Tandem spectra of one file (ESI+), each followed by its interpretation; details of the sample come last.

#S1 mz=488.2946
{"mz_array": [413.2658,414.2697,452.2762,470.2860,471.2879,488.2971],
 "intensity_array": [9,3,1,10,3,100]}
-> [M+Na]+ of C26H43NO6; probably glycocholic acid, CC(CCC(=O)NCC(=O)O)C1CCC2C3C(O)CC4CC(O)CCC4(C)C3CC(O)C12C or a near isomer. (p = 0.81). RT 589 s.
Structure candidates for C26H43NO6 [M+Na]+, most likely first: glycocholic acid, CC(CCC(=O)NCC(=O)O)C1CCC2C3C(O)CC4CC(O)CCC4(C)C3CC(O)C12C 39%; CC(CCC(=O)NCC(=O)O)C1CCC2C3CC(O)C4CC(O)CCC4(C)C3CC(O)C12C 11%; CC(CCC(=O)NCC(=O)O)C1CCC2C3(O)CCC4CC(O)CCC4(C)C3CC(O)C12C 5%; something else 45%
Annotated peaks: 413.2658: C24H38NaO4+ (loss of C2H5NO2); 470.2860: C26H41NNaO5+ (loss of H2O); 488.2971: C26H43NNaO6+ (precursor)

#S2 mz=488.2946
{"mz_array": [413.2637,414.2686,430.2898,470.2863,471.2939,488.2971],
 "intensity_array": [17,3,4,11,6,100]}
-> [M+Na]+ of C26H43NO6; probably glycocholic acid, CC(CCC(=O)NCC(=O)O)C1CCC2C3C(O)CC4CC(O)CCC4(C)C3CC(O)C12C or a near isomer. Class: Steroids and steroid derivatives. (p = 0.81). RT 598 s.
Structure candidates for C26H43NO6 [M+Na]+, most likely first: glycocholic acid, CC(CCC(=O)NCC(=O)O)C1CCC2C3C(O)CC4CC(O)CCC4(C)C3CC(O)C12C 39%; CC(CCC(=O)NCC(=O)O)C1CCC2C3CC(O)C4CC(O)CCC4(C)C3CC(O)C12C 11%; CC(CCC(=O)NCC(=O)O)C1CCC2C3(O)CCC4CC(O)CCC4(C)C3CC(O)C12C 5%; something else 45%
Annotated peaks: 413.2637: C24H38NaO4+ (loss of C2H5NO2); 430.2898: C24H41NNaO4+ (loss of C2H2O2); 470.2863: C26H41NNaO5+ (loss of H2O); 488.2971: C26H43NNaO6+ (precursor)

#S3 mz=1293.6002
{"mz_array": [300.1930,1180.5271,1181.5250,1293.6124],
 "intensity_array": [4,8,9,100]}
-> [M+Na]+ of C62H86N12O17; a weak lead is Actinomycin X0(beta), Cc1c2oc3c(C)ccc(C(=O)NC4C(=O)NC(C(C)C)C(=O)N5CCCC5C(=O)N(C)CC(=O)N(C)C(C(C)C)C(=O)OC4C)c3nc-2c(C(=O)NC2C(=O)NC(C(C)C)C(=O)N3CC(O)CC3C(=O)N(C)CC(=O)N(C)C(C(C)C)C(=O)OC2C)c(N)c1=O or something close to it. This scan alone may not settle the call. (p = 0.60). RT 627 s.
Structure candidates for C62H86N12O17 [M+Na]+, most likely first: Actinomycin X0(beta), Cc1c2oc3c(C)ccc(C(=O)NC4C(=O)NC(C(C)C)C(=O)N5CCCC5C(=O)N(C)CC(=O)N(C)C(C(C)C)C(=O)OC4C)c3nc-2c(C(=O)NC2C(=O)NC(C(C)C)C(=O)N3CC(O)CC3C(=O)N(C)CC(=O)N(C)C(C(C)C)C(=O)OC2C)c(N)c1=O 26%; Cc1c2oc3c(C)c(O)c(N)c(C(=O)NC4C(=O)NC(C(C)C)C(=O)N5CCCC5C(=O)N(C)CC(=O)N(C)C(C(C)C)C(=O)OC4C)c3nc-2c(C(=O)NC2C(=O)NC(C(C)C)C(=O)N3CCCC3C(=O)N(C)CC(=O)N(C)C(C(C)C)C(=O)OC2C)cc1=O 13%; Cc1c2oc3c(C)ccc(C(=O)NC4C(=O)NC(C(C)C)C(=O)N5CC(O)CC5C(=O)N(C)CC(=O)N(C)C(C(C)C)C(=O)OC4C)c3nc-2c(C(=O)NC2C(=O)NC(C(C)C)C(=O)N3CCCC3C(=O)N(C)CC(=O)N(C)C(C(C)C)C(=O)OC2C)c(N)c1=O 7%; something else 54%

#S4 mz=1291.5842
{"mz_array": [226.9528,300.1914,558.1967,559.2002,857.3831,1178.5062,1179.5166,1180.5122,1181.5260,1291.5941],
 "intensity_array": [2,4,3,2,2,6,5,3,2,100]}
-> [M+Na]+ of C62H84N12O17; a weak lead is actinomycin X2, Cc1c2oc3c(C)ccc(C(=O)NC4C(=O)NC(C(C)C)C(=O)N5CC(=O)CC5C(=O)N(C)CC(=O)N(C)C(C(C)C)C(=O)OC4C)c3nc-2c(C(=O)NC2C(=O)NC(C(C)C)C(=O)N3CCCC3C(=O)N(C)CC(=O)N(C)C(C(C)C)C(=O)OC2C)c(N)c1=O or something close to it. Class: Peptidomimetics. Another ion of the same compound would help confirm this. (p = 0.51). RT 639 s.

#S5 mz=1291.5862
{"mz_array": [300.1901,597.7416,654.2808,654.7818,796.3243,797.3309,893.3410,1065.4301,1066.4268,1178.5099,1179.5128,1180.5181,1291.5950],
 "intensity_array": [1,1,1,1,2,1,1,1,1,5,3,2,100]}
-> Ion formula probably C62H84N12NaO17+. (p = 0.59). RT 650 s.
Structure candidates for C62H84N12O17 [M+Na]+, most likely first: Actinomycin X2, Cc1c2oc3c(C)ccc(C(=O)NC4C(=O)NC(C(C)C)C(=O)N5CCCC5C(=O)N(C)CC(=O)N(C)C(C(C)C)C(=O)OC4C)c3nc-2c(C(=O)NC2C(=O)NC(C(C)C)C(=O)N3CC(=O)CC3C(=O)N(C)CC(=O)N(C)C(C(C)C)C(=O)OC2C)c(N)c1=O 12%; RSP 01, Cc1c2oc3c(C)ccc(C(=O)NC4C(=O)NC(C(C)C)C(=O)N5CCCC5C(=O)N(C)CC(=O)N(C)C(C(C)C)C(=O)OC4C)c3nc-2c(C(=O)NC2C(=O)NC(C(C)C)C(=O)N3C(=O)CCC3C(=O)N(C)CC(=O)N(C)C(C(C)C)C(=O)OC2C)c(N)c1=O 11%; Cc1c2oc3c(C)ccc(C(=O)NC4C(=O)NC(C(C)C)C(=O)N5CCCC5C(=O)N(C)CC(=O)N(C)C(C(C)C)C(=O)OC4C(C)C)c3nc-2c(C(=O)NC2C(=O)NC(C(C)C)C(=O)N3CC(=O)CC3C(=O)N(C)CC(=O)N(C)C(C)C(=O)OC2C)c(N)c1=O (in silico) 7%; Actinomycin Z4, Cc1c2oc3c(C)ccc(C(=O)NC4C(=O)NC(C(C)C)C(=O)N5C(C)CCC5C(=O)N(C)CC(=O)N(C)C(C(C)C)C(=O)OC4C)c3nc-2c(C(=O)NC2C(=O)NC(C(C)C)C(=O)N3C(C)C(=O)CC3C(=O)N(C)CC(=O)N(C)C(C)C(=O)OC2C)c(N)c1=O 7%; something else 63%

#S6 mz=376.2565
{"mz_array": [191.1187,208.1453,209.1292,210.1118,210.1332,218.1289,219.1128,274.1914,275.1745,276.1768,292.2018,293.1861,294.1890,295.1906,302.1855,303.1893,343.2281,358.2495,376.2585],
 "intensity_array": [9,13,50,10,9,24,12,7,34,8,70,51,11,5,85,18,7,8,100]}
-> Likely CC(C)(C)C(=O)Nc1cc(NC(=O)C(C)(C)C)cc(NC(=O)C(C)(C)C)c1 (C21H33N3O3, [M+H]+). Class: Benzene and substituted derivatives. (p = 0.70). RT 525 s.
Structure candidates for C21H33N3O3 [M+H]+, most likely first: CC(C)(C)C(=O)Nc1cc(NC(=O)C(C)(C)C)cc(NC(=O)C(C)(C)C)c1 70%; something else 30%
Annotated peaks: 191.1187: C11H15N2O+; 208.1453: C11H18N3O+; 209.1292: C11H17N2O2+; 210.1118: C11H16NO3+; 218.1289: C12H16N3O+; 219.1128: C12H15N2O2+; 274.1914: C16H24N3O+; 275.1745: C16H23N2O2+; 292.2018: C16H26N3O2+ (loss of C5H8O); 293.1861: C16H25N2O3+ (loss of C5H9N); 302.1855: C17H24N3O2+ (loss of C4H10O); 358.2495: C21H32N3O2+ (loss of H2O); 376.2585: C21H34N3O3+ (precursor)

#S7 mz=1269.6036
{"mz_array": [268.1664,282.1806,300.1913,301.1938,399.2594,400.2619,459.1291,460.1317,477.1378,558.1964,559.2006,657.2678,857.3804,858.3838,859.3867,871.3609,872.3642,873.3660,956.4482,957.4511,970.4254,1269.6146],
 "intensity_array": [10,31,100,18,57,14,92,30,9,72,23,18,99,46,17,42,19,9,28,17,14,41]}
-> [M+H]+ of C62H84N12O17; a weak lead is actinomycin X2, Cc1c2oc3c(C)ccc(C(=O)NC4C(=O)NC(C(C)C)C(=O)N5CC(=O)CC5C(=O)N(C)CC(=O)N(C)C(C(C)C)C(=O)OC4C)c3nc-2c(C(=O)NC2C(=O)NC(C(C)C)C(=O)N3CCCC3C(=O)N(C)CC(=O)N(C)C(C(C)C)C(=O)OC2C)c(N)c1=O or something close to it. Class: Peptidomimetics. (p = 0.52). RT 651 s.
Structure candidates for C62H84N12O17 [M+H]+, most likely first: Actinomycin X2, Cc1c2oc3c(C)ccc(C(=O)NC4C(=O)NC(C(C)C)C(=O)N5CCCC5C(=O)N(C)CC(=O)N(C)C(C(C)C)C(=O)OC4C)c3nc-2c(C(=O)NC2C(=O)NC(C(C)C)C(=O)N3CC(=O)CC3C(=O)N(C)CC(=O)N(C)C(C(C)C)C(=O)OC2C)c(N)c1=O 23%; RSP 01, Cc1c2oc3c(C)ccc(C(=O)NC4C(=O)NC(C(C)C)C(=O)N5CCCC5C(=O)N(C)CC(=O)N(C)C(C(C)C)C(=O)OC4C)c3nc-2c(C(=O)NC2C(=O)NC(C(C)C)C(=O)N3C(=O)CCC3C(=O)N(C)CC(=O)N(C)C(C(C)C)C(=O)OC2C)c(N)c1=O 4%; something else 73%

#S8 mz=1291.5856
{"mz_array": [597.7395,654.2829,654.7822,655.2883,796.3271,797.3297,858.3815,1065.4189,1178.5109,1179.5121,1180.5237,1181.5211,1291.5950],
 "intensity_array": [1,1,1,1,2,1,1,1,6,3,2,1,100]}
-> Ion formula probably C62H84N12NaO17+. (p = 0.59). RT 642 s.
Structure candidates for C62H84N12O17 [M+Na]+, most likely first: Actinomycin X2, Cc1c2oc3c(C)ccc(C(=O)NC4C(=O)NC(C(C)C)C(=O)N5CCCC5C(=O)N(C)CC(=O)N(C)C(C(C)C)C(=O)OC4C)c3nc-2c(C(=O)NC2C(=O)NC(C(C)C)C(=O)N3CC(=O)CC3C(=O)N(C)CC(=O)N(C)C(C(C)C)C(=O)OC2C)c(N)c1=O 12%; RSP 01, Cc1c2oc3c(C)ccc(C(=O)NC4C(=O)NC(C(C)C)C(=O)N5CCCC5C(=O)N(C)CC(=O)N(C)C(C(C)C)C(=O)OC4C)c3nc-2c(C(=O)NC2C(=O)NC(C(C)C)C(=O)N3C(=O)CCC3C(=O)N(C)CC(=O)N(C)C(C(C)C)C(=O)OC2C)c(N)c1=O 11%; Cc1c2oc3c(C)ccc(C(=O)NC4C(=O)NC(C(C)C)C(=O)N5CCCC5C(=O)N(C)CC(=O)N(C)C(C(C)C)C(=O)OC4C(C)C)c3nc-2c(C(=O)NC2C(=O)NC(C(C)C)C(=O)N3CC(=O)CC3C(=O)N(C)CC(=O)N(C)C(C)C(=O)OC2C)c(N)c1=O (in silico) 7%; Actinomycin Z4, Cc1c2oc3c(C)ccc(C(=O)NC4C(=O)NC(C(C)C)C(=O)N5C(C)CCC5C(=O)N(C)CC(=O)N(C)C(C(C)C)C(=O)OC4C)c3nc-2c(C(=O)NC2C(=O)NC(C(C)C)C(=O)N3C(C)C(=O)CC3C(=O)N(C)CC(=O)N(C)C(C)C(=O)OC2C)c(N)c1=O 7%; something else 63%

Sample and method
Source: Streptomyces
Instrument: Bruker maXis ESI Quadrupole TOF
Medium: YPM agar
Material: agar culture extract
Extract: methanol, solid phase extraction
MassIVE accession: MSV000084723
